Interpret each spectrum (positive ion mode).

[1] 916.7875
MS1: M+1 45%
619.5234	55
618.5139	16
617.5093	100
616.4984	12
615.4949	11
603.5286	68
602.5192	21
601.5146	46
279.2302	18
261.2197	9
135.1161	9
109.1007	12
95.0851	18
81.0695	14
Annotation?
Ion formula probably C57H104NO7+. RT 13.9 min. Energy setting: 27.

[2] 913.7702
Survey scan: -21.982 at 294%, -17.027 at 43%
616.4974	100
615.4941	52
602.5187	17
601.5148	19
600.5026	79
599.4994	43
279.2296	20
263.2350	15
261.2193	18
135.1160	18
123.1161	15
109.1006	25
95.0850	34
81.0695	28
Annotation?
Ion formula probably C57H102NO7+. Class: Glycerolipids. The selected precursor is its M+1 isotope peak. RT 13.9 min. Energy setting: 27.

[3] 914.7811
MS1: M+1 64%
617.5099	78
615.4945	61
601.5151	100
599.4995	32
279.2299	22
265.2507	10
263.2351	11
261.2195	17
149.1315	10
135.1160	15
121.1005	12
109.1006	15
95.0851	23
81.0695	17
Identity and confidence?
Ion formula probably C57H104NO7+. RT 13.9 min. Energy setting: 27.
Peak assignments: 81.0695 C6H9+; 95.0851 C7H11+; 109.1006 C8H13+; 121.1005 C9H13+; 135.1160 C10H15+; 149.1315 C11H17+; 261.2195 C18H29O+; 263.2351 C18H31O+; 265.2507 C18H33O+; 279.2299 C18H31O2+; 599.4995 C39H67O4+; 601.5151 C39H69O4+; 615.4945 C39H67O5+; 617.5099 C39H69O5+

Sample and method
Species: Helicoverpa armigera
Acquired on: Thermo Fusion Tribrid Orbitrap
Study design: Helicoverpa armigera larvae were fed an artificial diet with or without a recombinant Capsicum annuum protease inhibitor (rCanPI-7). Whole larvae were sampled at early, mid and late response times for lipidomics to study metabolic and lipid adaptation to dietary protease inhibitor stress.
Treatment: artificial diet (control)
Medium: artificial diet
Method: positive mode
Time: early response (0.5-6 h)
Material: whole larvae
Study: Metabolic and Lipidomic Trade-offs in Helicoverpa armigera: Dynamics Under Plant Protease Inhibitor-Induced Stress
